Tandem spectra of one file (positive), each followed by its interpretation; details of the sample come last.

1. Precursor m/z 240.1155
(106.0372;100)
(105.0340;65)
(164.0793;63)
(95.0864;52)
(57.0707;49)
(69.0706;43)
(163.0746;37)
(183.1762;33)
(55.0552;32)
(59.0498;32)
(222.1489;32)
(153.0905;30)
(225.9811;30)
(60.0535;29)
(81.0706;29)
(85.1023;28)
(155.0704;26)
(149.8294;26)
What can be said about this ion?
Tentative composition C13H19ClNO+. This scan alone may not settle the call. Eluted at 538 s.

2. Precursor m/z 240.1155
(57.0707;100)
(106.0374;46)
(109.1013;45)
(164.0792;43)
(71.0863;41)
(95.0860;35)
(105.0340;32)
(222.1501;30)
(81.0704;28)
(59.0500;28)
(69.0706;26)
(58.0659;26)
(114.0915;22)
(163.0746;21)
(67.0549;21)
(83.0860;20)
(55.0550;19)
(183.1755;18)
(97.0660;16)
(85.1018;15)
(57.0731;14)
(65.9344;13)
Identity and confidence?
Tentative composition C13H19ClNO+. This scan alone may not settle the call. Eluted at 536 s.
Annotated peaks: 114.0915: C6H12NO+ loss of C7H7Cl; 109.1013: C8H13+ loss of C5H6ClNO; 105.0340: C7H5O+ loss of C6H14ClN; 97.0660: C6H9O+ loss of C7H10ClN; 95.0860: C7H11+ loss of C6H8ClNO; 85.1018: C6H13+ loss of C7H6ClNO; 83.0860: C6H11+ loss of C7H8ClNO; 81.0704: C6H9+ loss of C7H10ClNO; 71.0863: C5H11+ loss of C8H8ClNO; 69.0706: C5H9+ loss of C8H10ClNO; 67.0549: C5H7+ loss of C8H12ClNO; 59.0500: C3H7O+ loss of C10H12ClN; 58.0659: C3H8N+ loss of C10H11ClO; 57.0707: C4H9+ loss of C9H10ClNO; 55.0550: C4H7+ loss of C9H12ClNO

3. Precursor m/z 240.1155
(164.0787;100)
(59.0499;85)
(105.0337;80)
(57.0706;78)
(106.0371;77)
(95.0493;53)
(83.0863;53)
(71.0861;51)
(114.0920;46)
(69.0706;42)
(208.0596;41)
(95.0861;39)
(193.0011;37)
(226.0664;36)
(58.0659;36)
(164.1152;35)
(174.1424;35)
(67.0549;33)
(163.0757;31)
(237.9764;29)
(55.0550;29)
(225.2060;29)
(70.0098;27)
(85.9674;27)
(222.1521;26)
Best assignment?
Tentative composition C13H19ClNO+. This scan alone may not settle the call. Eluted at 539 s.
Annotated peaks: 114.0920: C6H12NO+ loss of C7H7Cl; 105.0337: C7H5O+ loss of C6H14ClN; 95.0861: C7H11+ loss of C6H8ClNO; 95.0493: C6H7O+ loss of C7H12ClN; 83.0863: C6H11+ loss of C7H8ClNO; 71.0861: C5H11+ loss of C8H8ClNO; 69.0706: C5H9+ loss of C8H10ClNO; 67.0549: C5H7+ loss of C8H12ClNO; 59.0499: C3H7O+ loss of C10H12ClN; 58.0659: C3H8N+ loss of C10H11ClO; 57.0706: C4H9+ loss of C9H10ClNO; 55.0550: C4H7+ loss of C9H12ClNO

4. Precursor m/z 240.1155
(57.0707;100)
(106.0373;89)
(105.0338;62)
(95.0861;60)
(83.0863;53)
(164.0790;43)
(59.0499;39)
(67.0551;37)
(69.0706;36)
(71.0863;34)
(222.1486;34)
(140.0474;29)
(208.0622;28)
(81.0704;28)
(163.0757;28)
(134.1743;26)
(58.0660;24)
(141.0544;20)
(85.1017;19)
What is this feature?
Tentative composition C13H19ClNO+. This scan alone may not settle the call. Eluted at 541 s.
Annotated peaks: 105.0338: C7H5O+ loss of C6H14ClN; 95.0861: C7H11+ loss of C6H8ClNO; 85.1017: C6H13+ loss of C7H6ClNO; 83.0863: C6H11+ loss of C7H8ClNO; 81.0704: C6H9+ loss of C7H10ClNO; 71.0863: C5H11+ loss of C8H8ClNO; 69.0706: C5H9+ loss of C8H10ClNO; 67.0551: C5H7+ loss of C8H12ClNO; 59.0499: C3H7O+ loss of C10H12ClN; 58.0660: C3H8N+ loss of C10H11ClO; 57.0707: C4H9+ loss of C9H10ClNO

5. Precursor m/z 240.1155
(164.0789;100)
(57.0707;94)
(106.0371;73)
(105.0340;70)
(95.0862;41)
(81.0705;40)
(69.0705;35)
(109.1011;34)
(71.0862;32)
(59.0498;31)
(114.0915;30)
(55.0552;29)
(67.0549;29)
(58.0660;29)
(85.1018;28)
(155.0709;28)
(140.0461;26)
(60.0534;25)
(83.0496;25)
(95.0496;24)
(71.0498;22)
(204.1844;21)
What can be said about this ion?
Tentative composition C13H19ClNO+. This scan alone may not settle the call. Eluted at 531 s.
Annotated peaks: 114.0915: C6H12NO+ loss of C7H7Cl; 109.1011: C8H13+ loss of C5H6ClNO; 105.0340: C7H5O+ loss of C6H14ClN; 95.0862: C7H11+ loss of C6H8ClNO; 95.0496: C6H7O+ loss of C7H12ClN; 85.1018: C6H13+ loss of C7H6ClNO; 83.0496: C5H7O+ loss of C8H12ClN; 81.0705: C6H9+ loss of C7H10ClNO; 71.0862: C5H11+ loss of C8H8ClNO; 71.0498: C4H7O+ loss of C9H12ClN; 69.0705: C5H9+ loss of C8H10ClNO; 67.0549: C5H7+ loss of C8H12ClNO; 59.0498: C3H7O+ loss of C10H12ClN; 58.0660: C3H8N+ loss of C10H11ClO; 57.0707: C4H9+ loss of C9H10ClNO; 55.0552: C4H7+ loss of C9H12ClNO

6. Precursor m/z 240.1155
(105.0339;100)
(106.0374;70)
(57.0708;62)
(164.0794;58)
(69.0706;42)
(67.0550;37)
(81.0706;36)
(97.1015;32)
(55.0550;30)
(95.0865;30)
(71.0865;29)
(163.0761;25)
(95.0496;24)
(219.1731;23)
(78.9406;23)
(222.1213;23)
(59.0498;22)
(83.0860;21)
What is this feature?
Tentative composition C13H19ClNO+. This scan alone may not settle the call. Eluted at 532 s.
Annotated peaks: 105.0339: C7H5O+ loss of C6H14ClN; 97.1015: C7H13+ loss of C6H6ClNO; 95.0865: C7H11+ loss of C6H8ClNO; 95.0496: C6H7O+ loss of C7H12ClN; 83.0860: C6H11+ loss of C7H8ClNO; 81.0706: C6H9+ loss of C7H10ClNO; 71.0865: C5H11+ loss of C8H8ClNO; 69.0706: C5H9+ loss of C8H10ClNO; 67.0550: C5H7+ loss of C8H12ClNO; 59.0498: C3H7O+ loss of C10H12ClN; 57.0708: C4H9+ loss of C9H10ClNO; 55.0550: C4H7+ loss of C9H12ClNO

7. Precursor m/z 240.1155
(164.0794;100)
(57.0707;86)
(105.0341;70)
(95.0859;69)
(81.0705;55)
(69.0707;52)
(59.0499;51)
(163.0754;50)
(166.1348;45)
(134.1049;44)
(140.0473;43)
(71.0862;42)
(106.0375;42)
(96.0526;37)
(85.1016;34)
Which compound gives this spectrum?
Tentative composition C13H19ClNO+. This scan alone may not settle the call. Eluted at 543 s.
Annotated peaks: 105.0341: C7H5O+ loss of C6H14ClN; 95.0859: C7H11+ loss of C6H8ClNO; 85.1016: C6H13+ loss of C7H6ClNO; 81.0705: C6H9+ loss of C7H10ClNO; 71.0862: C5H11+ loss of C8H8ClNO; 69.0707: C5H9+ loss of C8H10ClNO; 59.0499: C3H7O+ loss of C10H12ClN; 57.0707: C4H9+ loss of C9H10ClNO

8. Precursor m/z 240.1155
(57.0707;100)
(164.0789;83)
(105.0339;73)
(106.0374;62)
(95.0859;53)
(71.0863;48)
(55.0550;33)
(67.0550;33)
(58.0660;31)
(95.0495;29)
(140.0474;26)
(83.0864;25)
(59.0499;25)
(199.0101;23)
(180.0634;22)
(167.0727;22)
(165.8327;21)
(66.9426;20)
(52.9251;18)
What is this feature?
Tentative composition C13H19ClNO+. This scan alone may not settle the call. Eluted at 535 s.
Annotated peaks: 105.0339: C7H5O+ loss of C6H14ClN; 95.0859: C7H11+ loss of C6H8ClNO; 95.0495: C6H7O+ loss of C7H12ClN; 83.0864: C6H11+ loss of C7H8ClNO; 71.0863: C5H11+ loss of C8H8ClNO; 67.0550: C5H7+ loss of C8H12ClNO; 59.0499: C3H7O+ loss of C10H12ClN; 58.0660: C3H8N+ loss of C10H11ClO; 57.0707: C4H9+ loss of C9H10ClNO; 55.0550: C4H7+ loss of C9H12ClNO

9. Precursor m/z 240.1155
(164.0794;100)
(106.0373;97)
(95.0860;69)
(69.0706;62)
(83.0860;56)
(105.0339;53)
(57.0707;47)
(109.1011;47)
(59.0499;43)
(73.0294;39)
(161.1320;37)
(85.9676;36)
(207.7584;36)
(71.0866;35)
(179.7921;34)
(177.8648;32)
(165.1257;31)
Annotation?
Tentative composition C13H19ClNO+. Eluted at 541 s.
Annotated peaks: 161.1320: C12H17+ loss of CH2ClNO; 109.1011: C8H13+ loss of C5H6ClNO; 105.0339: C7H5O+ loss of C6H14ClN; 95.0860: C7H11+ loss of C6H8ClNO; 83.0860: C6H11+ loss of C7H8ClNO; 71.0866: C5H11+ loss of C8H8ClNO; 69.0706: C5H9+ loss of C8H10ClNO; 59.0499: C3H7O+ loss of C10H12ClN; 57.0707: C4H9+ loss of C9H10ClNO

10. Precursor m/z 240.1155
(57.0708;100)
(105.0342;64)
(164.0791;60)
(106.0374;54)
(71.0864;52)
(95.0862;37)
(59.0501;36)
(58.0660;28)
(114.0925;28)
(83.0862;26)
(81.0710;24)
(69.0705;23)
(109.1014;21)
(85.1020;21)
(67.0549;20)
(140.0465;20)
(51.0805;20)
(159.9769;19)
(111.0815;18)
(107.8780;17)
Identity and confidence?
Tentative composition C13H19ClNO+. This scan alone may not settle the call. Eluted at 534 s.
Annotated peaks: 114.0925: C6H12NO+ loss of C7H7Cl; 111.0815: C7H11O+ loss of C6H8ClN; 109.1014: C8H13+ loss of C5H6ClNO; 105.0342: C7H5O+ loss of C6H14ClN; 95.0862: C7H11+ loss of C6H8ClNO; 85.1020: C6H13+ loss of C7H6ClNO; 83.0862: C6H11+ loss of C7H8ClNO; 81.0710: C6H9+ loss of C7H10ClNO; 71.0864: C5H11+ loss of C8H8ClNO; 69.0705: C5H9+ loss of C8H10ClNO; 67.0549: C5H7+ loss of C8H12ClNO; 59.0501: C3H7O+ loss of C10H12ClN; 58.0660: C3H8N+ loss of C10H11ClO; 57.0708: C4H9+ loss of C9H10ClNO

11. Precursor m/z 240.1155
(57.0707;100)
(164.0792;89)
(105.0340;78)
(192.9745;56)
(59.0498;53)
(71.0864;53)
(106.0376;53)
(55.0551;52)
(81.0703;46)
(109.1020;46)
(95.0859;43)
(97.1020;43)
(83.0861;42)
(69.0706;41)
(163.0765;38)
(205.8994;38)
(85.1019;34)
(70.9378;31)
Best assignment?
Tentative composition C13H19ClNO+. This scan alone may not settle the call. Eluted at 544 s.
Annotated peaks: 109.1020: C8H13+ loss of C5H6ClNO; 105.0340: C7H5O+ loss of C6H14ClN; 97.1020: C7H13+ loss of C6H6ClNO; 95.0859: C7H11+ loss of C6H8ClNO; 85.1019: C6H13+ loss of C7H6ClNO; 83.0861: C6H11+ loss of C7H8ClNO; 81.0703: C6H9+ loss of C7H10ClNO; 71.0864: C5H11+ loss of C8H8ClNO; 69.0706: C5H9+ loss of C8H10ClNO; 59.0498: C3H7O+ loss of C10H12ClN; 57.0707: C4H9+ loss of C9H10ClNO; 55.0551: C4H7+ loss of C9H12ClNO

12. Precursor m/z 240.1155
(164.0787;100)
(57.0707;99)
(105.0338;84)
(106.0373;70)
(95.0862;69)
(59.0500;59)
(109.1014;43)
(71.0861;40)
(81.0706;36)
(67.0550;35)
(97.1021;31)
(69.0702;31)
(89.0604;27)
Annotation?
Tentative composition C13H19ClNO+. This scan alone may not settle the call. Eluted at 542 s.
Annotated peaks: 109.1014: C8H13+ loss of C5H6ClNO; 105.0338: C7H5O+ loss of C6H14ClN; 97.1021: C7H13+ loss of C6H6ClNO; 95.0862: C7H11+ loss of C6H8ClNO; 81.0706: C6H9+ loss of C7H10ClNO; 71.0861: C5H11+ loss of C8H8ClNO; 69.0702: C5H9+ loss of C8H10ClNO; 67.0550: C5H7+ loss of C8H12ClNO; 59.0500: C3H7O+ loss of C10H12ClN; 57.0707: C4H9+ loss of C9H10ClNO

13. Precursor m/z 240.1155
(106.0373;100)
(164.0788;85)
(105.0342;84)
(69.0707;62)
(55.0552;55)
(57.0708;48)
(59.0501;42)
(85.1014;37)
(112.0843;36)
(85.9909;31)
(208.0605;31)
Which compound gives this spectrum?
Tentative composition C13H19ClNO+. This scan alone may not settle the call. Eluted at 543 s.
Annotated peaks: 105.0342: C7H5O+ loss of C6H14ClN; 85.1014: C6H13+ loss of C7H6ClNO; 69.0707: C5H9+ loss of C8H10ClNO; 59.0501: C3H7O+ loss of C10H12ClN; 57.0708: C4H9+ loss of C9H10ClNO; 55.0552: C4H7+ loss of C9H12ClNO

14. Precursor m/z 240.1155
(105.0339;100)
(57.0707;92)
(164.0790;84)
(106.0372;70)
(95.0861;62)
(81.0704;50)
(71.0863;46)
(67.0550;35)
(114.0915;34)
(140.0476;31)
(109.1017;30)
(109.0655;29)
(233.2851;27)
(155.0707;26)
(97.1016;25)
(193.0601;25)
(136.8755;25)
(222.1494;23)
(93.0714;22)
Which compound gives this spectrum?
Tentative composition C13H19ClNO+. This scan alone may not settle the call. Eluted at 531 s.
Annotated peaks: 114.0915: C6H12NO+ loss of C7H7Cl; 109.1017: C8H13+ loss of C5H6ClNO; 109.0655: C7H9O+ loss of C6H10ClN; 105.0339: C7H5O+ loss of C6H14ClN; 97.1016: C7H13+ loss of C6H6ClNO; 95.0861: C7H11+ loss of C6H8ClNO; 81.0704: C6H9+ loss of C7H10ClNO; 71.0863: C5H11+ loss of C8H8ClNO; 67.0550: C5H7+ loss of C8H12ClNO; 57.0707: C4H9+ loss of C9H10ClNO

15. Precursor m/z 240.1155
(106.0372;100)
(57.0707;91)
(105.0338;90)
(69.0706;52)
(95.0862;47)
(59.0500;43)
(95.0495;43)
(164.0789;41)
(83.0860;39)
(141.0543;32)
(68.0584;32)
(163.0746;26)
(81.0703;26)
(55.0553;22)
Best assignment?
Tentative composition C13H19ClNO+. This scan alone may not settle the call. Eluted at 537 s.
Annotated peaks: 105.0338: C7H5O+ loss of C6H14ClN; 95.0862: C7H11+ loss of C6H8ClNO; 95.0495: C6H7O+ loss of C7H12ClN; 83.0860: C6H11+ loss of C7H8ClNO; 81.0703: C6H9+ loss of C7H10ClNO; 69.0706: C5H9+ loss of C8H10ClNO; 59.0500: C3H7O+ loss of C10H12ClN; 57.0707: C4H9+ loss of C9H10ClNO; 55.0553: C4H7+ loss of C9H12ClNO

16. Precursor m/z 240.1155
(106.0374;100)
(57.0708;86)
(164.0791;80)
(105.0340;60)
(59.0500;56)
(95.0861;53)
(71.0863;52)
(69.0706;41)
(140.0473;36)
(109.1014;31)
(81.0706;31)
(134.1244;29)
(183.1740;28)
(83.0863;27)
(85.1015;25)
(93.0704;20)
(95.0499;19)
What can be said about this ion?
Tentative composition C13H19ClNO+. This scan alone may not settle the call. Eluted at 534 s.
Annotated peaks: 109.1014: C8H13+ loss of C5H6ClNO; 105.0340: C7H5O+ loss of C6H14ClN; 95.0861: C7H11+ loss of C6H8ClNO; 95.0499: C6H7O+ loss of C7H12ClN; 93.0704: C7H9+ loss of C6H10ClNO; 85.1015: C6H13+ loss of C7H6ClNO; 83.0863: C6H11+ loss of C7H8ClNO; 81.0706: C6H9+ loss of C7H10ClNO; 71.0863: C5H11+ loss of C8H8ClNO; 69.0706: C5H9+ loss of C8H10ClNO; 59.0500: C3H7O+ loss of C10H12ClN; 57.0708: C4H9+ loss of C9H10ClNO

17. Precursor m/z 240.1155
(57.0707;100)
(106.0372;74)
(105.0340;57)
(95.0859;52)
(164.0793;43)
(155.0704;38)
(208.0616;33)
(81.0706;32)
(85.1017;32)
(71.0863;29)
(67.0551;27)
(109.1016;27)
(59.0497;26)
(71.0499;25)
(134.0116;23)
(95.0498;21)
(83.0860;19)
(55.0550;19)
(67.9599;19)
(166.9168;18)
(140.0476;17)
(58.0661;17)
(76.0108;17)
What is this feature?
Tentative composition C13H19ClNO+. This scan alone may not settle the call. Eluted at 538 s.
Annotated peaks: 109.1016: C8H13+ loss of C5H6ClNO; 105.0340: C7H5O+ loss of C6H14ClN; 95.0859: C7H11+ loss of C6H8ClNO; 95.0498: C6H7O+ loss of C7H12ClN; 85.1017: C6H13+ loss of C7H6ClNO; 83.0860: C6H11+ loss of C7H8ClNO; 81.0706: C6H9+ loss of C7H10ClNO; 71.0863: C5H11+ loss of C8H8ClNO; 71.0499: C4H7O+ loss of C9H12ClN; 67.0551: C5H7+ loss of C8H12ClNO; 59.0497: C3H7O+ loss of C10H12ClN; 58.0661: C3H8N+ loss of C10H11ClO; 57.0707: C4H9+ loss of C9H10ClNO; 55.0550: C4H7+ loss of C9H12ClNO

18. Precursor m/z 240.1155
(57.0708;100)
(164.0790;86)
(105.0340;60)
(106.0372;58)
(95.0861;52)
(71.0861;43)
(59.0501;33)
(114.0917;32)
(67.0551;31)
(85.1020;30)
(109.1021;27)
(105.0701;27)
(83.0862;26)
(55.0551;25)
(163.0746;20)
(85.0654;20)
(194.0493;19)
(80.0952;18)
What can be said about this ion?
Tentative composition C13H19ClNO+. This scan alone may not settle the call. Eluted at 530 s.
Annotated peaks: 194.0493: C11H11ClO+•; 114.0917: C6H12NO+ loss of C7H7Cl; 109.1021: C8H13+ loss of C5H6ClNO; 105.0701: C8H9+ loss of C5H10ClNO; 105.0340: C7H5O+ loss of C6H14ClN; 95.0861: C7H11+ loss of C6H8ClNO; 85.1020: C6H13+ loss of C7H6ClNO; 85.0654: C5H9O+ loss of C8H10ClN; 83.0862: C6H11+ loss of C7H8ClNO; 71.0861: C5H11+ loss of C8H8ClNO; 67.0551: C5H7+ loss of C8H12ClNO; 59.0501: C3H7O+ loss of C10H12ClN; 57.0708: C4H9+ loss of C9H10ClNO; 55.0551: C4H7+ loss of C9H12ClNO

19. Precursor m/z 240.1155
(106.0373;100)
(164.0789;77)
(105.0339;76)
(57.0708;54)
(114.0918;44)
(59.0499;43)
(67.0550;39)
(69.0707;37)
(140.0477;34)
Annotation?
Tentative composition C13H19ClNO+. Eluted at 544 s.
Ranked candidates for C13H18ClNO [M+H]+: N-(6-chlorohexyl)benzamide, O=C(NCCCCCCCl)c1ccccc1: 0.31; none of these: 0.69
Annotated peaks: 114.0918: C6H12NO+ loss of C7H7Cl; 105.0339: C7H5O+ loss of C6H14ClN; 69.0707: C5H9+ loss of C8H10ClNO; 67.0550: C5H7+ loss of C8H12ClNO; 59.0499: C3H7O+ loss of C10H12ClN; 57.0708: C4H9+ loss of C9H10ClNO

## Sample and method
Source given for the study: chemicals
MS platform: Q Exactive Plus
Time: 10080 min
Setting: Bench surface
Dose: 10 uM
Material: phenylacetyl L-glutamine
Study: Swabbing Project Massive Documents data
MassIVE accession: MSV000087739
